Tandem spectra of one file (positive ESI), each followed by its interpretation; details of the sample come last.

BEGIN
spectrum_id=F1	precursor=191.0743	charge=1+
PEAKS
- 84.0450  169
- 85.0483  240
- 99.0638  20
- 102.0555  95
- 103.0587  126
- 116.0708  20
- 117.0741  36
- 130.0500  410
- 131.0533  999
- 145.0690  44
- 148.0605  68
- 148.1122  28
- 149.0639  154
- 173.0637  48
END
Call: Precursor loses C2H2O to 149.0639, C2H4O2 to 131.0533. Retention time: 12.2 min. Energy setting: 35.

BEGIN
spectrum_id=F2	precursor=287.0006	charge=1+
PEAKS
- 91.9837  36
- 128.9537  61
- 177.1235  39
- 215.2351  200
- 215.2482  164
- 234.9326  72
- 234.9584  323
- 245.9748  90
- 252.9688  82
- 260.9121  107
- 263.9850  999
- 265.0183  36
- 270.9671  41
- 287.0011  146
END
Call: Likely inorganic or metal-containing ion. Retention time: 11.5 min. Energy setting: 35.

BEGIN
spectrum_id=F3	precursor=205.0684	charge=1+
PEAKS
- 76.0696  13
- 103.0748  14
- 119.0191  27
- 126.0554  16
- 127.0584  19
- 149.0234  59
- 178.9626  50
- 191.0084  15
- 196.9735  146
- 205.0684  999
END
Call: By mass alone: 126.0554 C6H8NO2+. Retention time: 10.7 min. Energy setting: 35.

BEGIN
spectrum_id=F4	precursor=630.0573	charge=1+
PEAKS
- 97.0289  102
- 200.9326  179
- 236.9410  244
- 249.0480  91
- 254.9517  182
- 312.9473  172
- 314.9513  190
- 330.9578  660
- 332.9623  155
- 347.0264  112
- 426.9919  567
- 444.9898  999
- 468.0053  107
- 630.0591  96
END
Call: Precursor loses C6H10O5 to 468.0053. By mass alone: 97.0289 C5H5O2+. Retention time: 12.9 min. Energy setting: 35.

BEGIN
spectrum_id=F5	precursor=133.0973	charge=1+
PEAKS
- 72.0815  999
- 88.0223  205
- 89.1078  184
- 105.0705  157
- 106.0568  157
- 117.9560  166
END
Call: Precursor loses CO2 to 89.1078. By mass alone: 89.1078 C4H13N2+. Retention time: 11.9 min. Energy setting: 35.

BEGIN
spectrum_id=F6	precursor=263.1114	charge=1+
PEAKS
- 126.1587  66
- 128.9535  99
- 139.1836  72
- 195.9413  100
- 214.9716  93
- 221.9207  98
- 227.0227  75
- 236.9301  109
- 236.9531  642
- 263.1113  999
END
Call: Composition C10H16N4NaO3+; not identified further. Another ion of the same compound would help confirm this. Retention time: 11.0 min. Energy setting: 35.

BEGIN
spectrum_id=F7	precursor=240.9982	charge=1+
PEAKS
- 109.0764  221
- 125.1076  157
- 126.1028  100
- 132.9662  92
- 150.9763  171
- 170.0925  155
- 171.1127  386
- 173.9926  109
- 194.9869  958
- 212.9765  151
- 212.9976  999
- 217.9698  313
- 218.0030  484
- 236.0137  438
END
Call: No confident match or formula. The spectrum may be mixed. Retention time: 11.3 min. Energy setting: 35.

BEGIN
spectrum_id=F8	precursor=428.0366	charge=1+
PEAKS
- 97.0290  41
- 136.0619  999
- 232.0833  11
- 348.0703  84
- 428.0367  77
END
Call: Tentatively Adenosine 5'-diphosphate, Nc1ncnc2c1ncn2C1OC(COP(=O)(O)OP(=O)(O)O)C(O)C1O (C10H15N5O10P2, [M+H]+). Retention time: 13.4 min. Energy setting: 35.
Peaks:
97.0290: C5H5O2+
136.0619: C5H6N5+
348.0703: C10H15N5O7P+
428.0367: C10H16N5O10P2+ precursor
Possible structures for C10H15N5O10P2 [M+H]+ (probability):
Adenosine 5'-diphosphate, Nc1ncnc2c1ncn2C1OC(COP(=O)(O)OP(=O)(O)O)C(O)C1O, p=69%
Adenosine 3',5'-diphosphate, Nc1ncnc2c1ncn2C1OC(COP(=O)(O)O)C(OP(=O)(O)O)C1O, p=5%
none of these, p=26%

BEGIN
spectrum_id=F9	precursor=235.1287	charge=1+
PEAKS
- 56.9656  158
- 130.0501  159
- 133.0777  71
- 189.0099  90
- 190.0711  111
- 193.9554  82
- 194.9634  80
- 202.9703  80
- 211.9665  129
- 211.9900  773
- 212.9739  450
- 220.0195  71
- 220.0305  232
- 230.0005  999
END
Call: Ion formula probably C9H19N2O5+. This scan alone may not settle the call. Much of the strong signal is not assigned to this ion. Retention time: 12.3 min. Energy setting: 35.

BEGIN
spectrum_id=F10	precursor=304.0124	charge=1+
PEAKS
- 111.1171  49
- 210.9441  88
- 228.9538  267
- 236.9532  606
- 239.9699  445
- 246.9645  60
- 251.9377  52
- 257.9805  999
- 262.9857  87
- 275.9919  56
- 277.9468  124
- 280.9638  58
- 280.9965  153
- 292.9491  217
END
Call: Likely inorganic or metal-containing ion. Retention time: 11.4 min. Energy setting: 35.

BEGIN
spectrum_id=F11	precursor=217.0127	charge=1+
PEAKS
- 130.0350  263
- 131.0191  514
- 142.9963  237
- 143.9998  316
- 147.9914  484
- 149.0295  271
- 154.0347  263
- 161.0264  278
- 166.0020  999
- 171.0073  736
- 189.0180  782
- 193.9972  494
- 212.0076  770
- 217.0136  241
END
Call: Precursor loses CO to 189.0180, CH2O2 to 171.0073. Retention time: 12.2 min. Energy setting: 35.

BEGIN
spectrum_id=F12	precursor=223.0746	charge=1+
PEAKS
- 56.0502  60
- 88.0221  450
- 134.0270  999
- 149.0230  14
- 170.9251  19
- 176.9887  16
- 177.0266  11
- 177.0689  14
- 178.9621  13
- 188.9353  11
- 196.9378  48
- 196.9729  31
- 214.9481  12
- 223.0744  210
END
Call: [M+H]+ of C7H14N2O4S, probably Cystathionine, NC(CCSCC(N)C(=O)O)C(=O)O. Retention time: 13.6 min. Energy setting: 35.
Peaks:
56.0502: C3H6N+
88.0221: C3H6NS+
134.0270: C4H8NO2S+
223.0744: C7H15N2O4S+ precursor
Possible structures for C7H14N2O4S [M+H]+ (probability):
Cystathionine, NC(CCSCC(N)C(=O)O)C(=O)O, p=88%
none of these, p=12%

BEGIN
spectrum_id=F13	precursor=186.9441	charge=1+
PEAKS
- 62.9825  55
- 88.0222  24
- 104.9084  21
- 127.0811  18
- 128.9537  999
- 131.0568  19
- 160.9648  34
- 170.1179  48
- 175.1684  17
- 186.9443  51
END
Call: Likely inorganic or metal-containing ion. Retention time: 11.1 min. Energy setting: 35.

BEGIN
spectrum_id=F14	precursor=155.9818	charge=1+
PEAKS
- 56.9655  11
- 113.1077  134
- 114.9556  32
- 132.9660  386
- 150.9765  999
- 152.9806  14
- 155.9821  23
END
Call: Likely inorganic or metal-containing ion. Retention time: 11.2 min. Energy setting: 35.

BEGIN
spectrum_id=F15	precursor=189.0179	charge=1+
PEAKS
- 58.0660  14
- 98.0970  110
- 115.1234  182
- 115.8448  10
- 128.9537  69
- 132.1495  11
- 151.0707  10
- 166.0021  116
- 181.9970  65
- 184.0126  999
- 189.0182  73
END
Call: Unassigned. Retention time: 11.5 min. Energy setting: 35.

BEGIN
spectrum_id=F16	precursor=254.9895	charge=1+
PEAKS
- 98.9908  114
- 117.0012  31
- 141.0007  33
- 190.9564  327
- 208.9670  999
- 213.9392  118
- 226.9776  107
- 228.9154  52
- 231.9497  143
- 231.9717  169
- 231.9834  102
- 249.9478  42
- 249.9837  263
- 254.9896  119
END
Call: Likely inorganic or metal-containing ion. Retention time: 13.0 min. Energy setting: 35.

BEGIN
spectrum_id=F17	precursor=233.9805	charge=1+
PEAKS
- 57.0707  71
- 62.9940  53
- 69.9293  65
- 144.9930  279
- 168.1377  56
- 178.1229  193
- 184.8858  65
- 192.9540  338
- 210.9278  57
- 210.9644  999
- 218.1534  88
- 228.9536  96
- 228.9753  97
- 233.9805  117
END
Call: Likely inorganic or metal-containing ion. Retention time: 11.0 min. Energy setting: 35.

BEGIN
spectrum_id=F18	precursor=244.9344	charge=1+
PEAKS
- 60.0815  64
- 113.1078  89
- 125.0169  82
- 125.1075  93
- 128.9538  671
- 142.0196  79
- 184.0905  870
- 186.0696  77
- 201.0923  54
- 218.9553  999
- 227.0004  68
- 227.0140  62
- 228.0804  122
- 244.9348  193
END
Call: Unknown. The spectrum may be mixed. Retention time: 11.1 min. Energy setting: 35.

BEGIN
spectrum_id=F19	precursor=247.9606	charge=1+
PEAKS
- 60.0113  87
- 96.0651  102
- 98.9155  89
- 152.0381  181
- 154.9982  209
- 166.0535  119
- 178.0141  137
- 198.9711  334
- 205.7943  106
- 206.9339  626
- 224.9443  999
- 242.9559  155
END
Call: Likely inorganic or metal-containing ion. This scan alone may not settle the call. Retention time: 12.3 min. Energy setting: 35.

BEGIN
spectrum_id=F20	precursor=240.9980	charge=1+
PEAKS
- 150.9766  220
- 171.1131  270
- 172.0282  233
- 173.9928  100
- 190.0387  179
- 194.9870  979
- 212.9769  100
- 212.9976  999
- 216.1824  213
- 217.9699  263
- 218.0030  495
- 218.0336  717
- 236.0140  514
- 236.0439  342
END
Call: No annotation. The spectrum may be mixed. Retention time: 12.5 min. Energy setting: 35.

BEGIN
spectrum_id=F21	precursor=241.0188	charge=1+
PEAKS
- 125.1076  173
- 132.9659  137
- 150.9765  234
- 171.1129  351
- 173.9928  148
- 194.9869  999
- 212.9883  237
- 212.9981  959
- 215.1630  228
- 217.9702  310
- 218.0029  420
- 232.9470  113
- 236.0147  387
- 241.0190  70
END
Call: Unknown. The spectrum may be mixed. Retention time: 13.9 min. Energy setting: 35.

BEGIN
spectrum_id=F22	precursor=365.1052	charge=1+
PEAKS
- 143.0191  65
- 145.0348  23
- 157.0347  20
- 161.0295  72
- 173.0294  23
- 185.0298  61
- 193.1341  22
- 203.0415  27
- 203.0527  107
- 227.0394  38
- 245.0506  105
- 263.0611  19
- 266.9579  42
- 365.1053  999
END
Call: Ion formula probably C12H22NaO11+. Retention time: 12.8 min. Energy setting: 35.
Peaks:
143.0191: C2H7O7+
157.0347: C3H9O7+
173.0294: C3H9O8+
185.0298: C4H9O8+
203.0527: C6H12NaO6+
227.0394: C6H11O9+
245.0506: C6H13O10+
263.0611: C6H15O11+
365.1053: C12H22NaO11+ precursor

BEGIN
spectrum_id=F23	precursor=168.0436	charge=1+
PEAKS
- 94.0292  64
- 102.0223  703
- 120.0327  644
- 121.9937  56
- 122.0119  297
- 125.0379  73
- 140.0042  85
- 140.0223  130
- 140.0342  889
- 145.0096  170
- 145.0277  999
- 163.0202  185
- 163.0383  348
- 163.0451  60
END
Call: By mass alone: 94.0292 C5H4NO+. Retention time: 14.0 min. Energy setting: 35.

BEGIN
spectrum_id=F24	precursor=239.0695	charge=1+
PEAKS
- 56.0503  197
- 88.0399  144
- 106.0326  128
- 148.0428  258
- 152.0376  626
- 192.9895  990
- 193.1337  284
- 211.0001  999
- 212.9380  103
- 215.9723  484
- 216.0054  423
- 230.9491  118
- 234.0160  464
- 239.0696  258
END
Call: Ion C7H15N2O5S+, likely [M+H]+ of C7H14N2O5S; structure open. Much of the strong signal is not assigned to this ion. The spectrum may be mixed. Retention time: 13.2 min. Energy setting: 35.

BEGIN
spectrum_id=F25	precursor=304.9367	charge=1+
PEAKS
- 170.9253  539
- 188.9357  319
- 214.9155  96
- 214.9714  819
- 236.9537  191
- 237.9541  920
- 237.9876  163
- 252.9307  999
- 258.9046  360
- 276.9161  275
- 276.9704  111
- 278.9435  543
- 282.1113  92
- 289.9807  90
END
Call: Likely inorganic or metal-containing ion. Retention time: 11.2 min. Energy setting: 35.

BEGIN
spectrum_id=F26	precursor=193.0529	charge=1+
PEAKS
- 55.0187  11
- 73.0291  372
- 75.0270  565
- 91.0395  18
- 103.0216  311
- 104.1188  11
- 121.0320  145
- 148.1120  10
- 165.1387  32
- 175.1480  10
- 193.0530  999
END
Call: Ion C7H13O4S+, likely [M]+ of C7H13O4S; structure open. Retention time: 11.1 min. Energy setting: 35.
Peaks:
73.0291: C3H5O2+
75.0270: C3H7S+
103.0216: C4H7OS+
121.0320: C4H9O2S+
193.0530: C7H13O4S+ precursor
Possible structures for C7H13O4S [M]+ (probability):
C[S+](C)CC(=O)OCCC(=O)O (in silico), p=20%
none of these, p=80%

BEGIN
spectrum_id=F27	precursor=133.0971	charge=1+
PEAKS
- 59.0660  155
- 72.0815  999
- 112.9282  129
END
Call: Ion C5H13N2O2+, likely [M+H]+ of C5H12N2O2; structure open. Retention time: 13.9 min. Energy setting: 35.
Peaks:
72.0815: C4H10N+

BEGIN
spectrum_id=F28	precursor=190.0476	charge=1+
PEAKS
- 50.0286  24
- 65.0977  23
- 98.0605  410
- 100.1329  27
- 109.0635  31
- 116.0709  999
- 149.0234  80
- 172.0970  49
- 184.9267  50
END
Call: Ion formula probably C3H13NO6P+. Another ion of the same compound would help confirm this. Much of the strong signal is not assigned to this ion. Retention time: 12.8 min. Energy setting: 35.

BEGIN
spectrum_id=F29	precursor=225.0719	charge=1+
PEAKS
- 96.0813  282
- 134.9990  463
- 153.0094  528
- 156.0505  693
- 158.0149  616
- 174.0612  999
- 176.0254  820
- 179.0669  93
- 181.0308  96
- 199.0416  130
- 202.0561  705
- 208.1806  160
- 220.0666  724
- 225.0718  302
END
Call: Not annotated. Retention time: 12.5 min. Energy setting: 35.

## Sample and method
Instrument: Q Exactive
Method: HILIC positive mode DDA
Run type: standard
Material: standard mix of compounds in water
Run details: chromatography: HILIC; SeQuant ZIC- pHILIC (150 x 2.1mm,5um); sample source: Standards
Study: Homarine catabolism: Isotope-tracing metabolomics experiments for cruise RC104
